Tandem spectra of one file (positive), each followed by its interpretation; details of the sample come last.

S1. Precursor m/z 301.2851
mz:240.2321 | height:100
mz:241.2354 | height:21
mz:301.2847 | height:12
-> [M+H]+ of C17H36N2O2; probably lauramidopropyl dimethylamine oxide, CCCCCCCCCCCC(=O)NCCC[N+](C)(C)[O-] or a near isomer. Likely class: Fatty Acyls. Confidence 0.76. Observed at 265 s.
Structure candidates for C17H36N2O2 [M+H]+, most likely first: lauramidopropyl dimethylamine oxide, CCCCCCCCCCCC(=O)NCCC[N+](C)(C)[O-]: 76%; other: 24%
Fragment ions: 301.2847: C17H37N2O2+ (precursor); 240.2321: C15H30NO+ loss of C2H7NO

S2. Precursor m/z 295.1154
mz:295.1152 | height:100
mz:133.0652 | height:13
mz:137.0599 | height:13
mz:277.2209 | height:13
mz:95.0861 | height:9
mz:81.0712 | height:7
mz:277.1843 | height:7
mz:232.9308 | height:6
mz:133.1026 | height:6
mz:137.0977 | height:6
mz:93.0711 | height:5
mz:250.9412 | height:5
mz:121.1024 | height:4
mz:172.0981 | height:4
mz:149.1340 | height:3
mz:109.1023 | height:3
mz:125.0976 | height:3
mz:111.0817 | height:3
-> Best ion formula, uncertain: C13H20NaO6+. Another ion of the same compound would help confirm this. Observed at 267 s.

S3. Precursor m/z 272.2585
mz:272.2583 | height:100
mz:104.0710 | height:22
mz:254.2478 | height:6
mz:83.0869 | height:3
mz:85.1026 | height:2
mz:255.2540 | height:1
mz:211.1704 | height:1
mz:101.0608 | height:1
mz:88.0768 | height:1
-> Ion formula C16H34NO2+; adduct and structure open. This scan alone may not settle the call. Confidence 0.94. Observed at 272 s.
Fragment ions: 272.2583: C16H34NO2+ (precursor); 254.2478: C16H32NO+ loss of H2O; 104.0710: C4H10NO2+

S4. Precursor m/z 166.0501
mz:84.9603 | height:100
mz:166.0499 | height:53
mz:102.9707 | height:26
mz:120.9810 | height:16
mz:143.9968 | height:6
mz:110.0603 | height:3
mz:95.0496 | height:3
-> Probably not a sample metabolite as such: calcium adduct ion, CaC2H12N3O3+. Confidence 0.59. Observed at 270 s.

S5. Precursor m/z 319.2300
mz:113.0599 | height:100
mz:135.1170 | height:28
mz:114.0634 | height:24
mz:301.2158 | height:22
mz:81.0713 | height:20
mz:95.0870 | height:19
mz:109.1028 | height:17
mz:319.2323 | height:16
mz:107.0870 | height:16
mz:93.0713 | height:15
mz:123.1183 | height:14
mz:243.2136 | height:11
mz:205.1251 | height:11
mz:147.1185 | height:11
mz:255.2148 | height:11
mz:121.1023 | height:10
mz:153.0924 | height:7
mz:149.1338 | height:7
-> Best ion formula, uncertain: C17H35O3S+. Observed at 273 s.

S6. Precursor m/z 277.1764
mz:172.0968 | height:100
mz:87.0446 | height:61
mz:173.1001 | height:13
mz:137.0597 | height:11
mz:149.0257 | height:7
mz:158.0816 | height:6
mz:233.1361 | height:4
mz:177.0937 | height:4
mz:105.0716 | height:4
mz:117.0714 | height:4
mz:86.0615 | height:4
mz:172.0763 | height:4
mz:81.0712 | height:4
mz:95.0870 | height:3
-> Best ion formula, uncertain: C12H25N2O5+. Confidence 0.90. Observed at 265 s.
Fragment ions: 172.0968: C8H14NO3+; 158.0816: C7H12NO3+; 137.0597: C8H9O2+; 87.0446: C4H7O2+

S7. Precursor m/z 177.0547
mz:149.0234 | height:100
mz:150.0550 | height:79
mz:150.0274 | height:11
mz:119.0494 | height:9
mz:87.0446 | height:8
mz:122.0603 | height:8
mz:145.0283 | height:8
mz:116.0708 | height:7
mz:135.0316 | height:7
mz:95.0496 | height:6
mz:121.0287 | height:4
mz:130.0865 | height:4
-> Best ion formula, uncertain: C10H9O3+. Confidence 0.69. Observed at 267 s.
Structure candidates for C10H10O4 [M+H-H2O]+, most likely first: Monoethyl phthalate, CCOC(=O)c1ccccc1C(=O)O: 15%; other: 85%
Fragment ions: 149.0234: C8H5O3+ loss of C2H4; 145.0283: C9H5O2+ loss of CH4O; 121.0287: C7H5O2+ loss of C3H4O; 119.0494: C8H7O+ loss of C2H2O2; 95.0496: C6H7O+ loss of C4H2O2

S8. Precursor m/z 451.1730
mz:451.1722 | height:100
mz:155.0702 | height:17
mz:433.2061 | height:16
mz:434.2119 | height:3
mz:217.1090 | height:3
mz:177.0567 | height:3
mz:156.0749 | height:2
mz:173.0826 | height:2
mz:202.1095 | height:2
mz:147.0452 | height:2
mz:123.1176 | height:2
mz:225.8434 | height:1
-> Best ion formula, uncertain: C24H28NaO7+. Another ion of the same compound would help confirm this. Observed at 267 s.

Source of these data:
Organism: Zea mays
MS platform: Q-Exactive
Study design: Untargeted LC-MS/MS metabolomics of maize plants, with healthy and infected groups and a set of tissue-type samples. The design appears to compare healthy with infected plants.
Method: Q-Exactive LC-MS/MS
Health: infected
Data set: 3D-Maize I
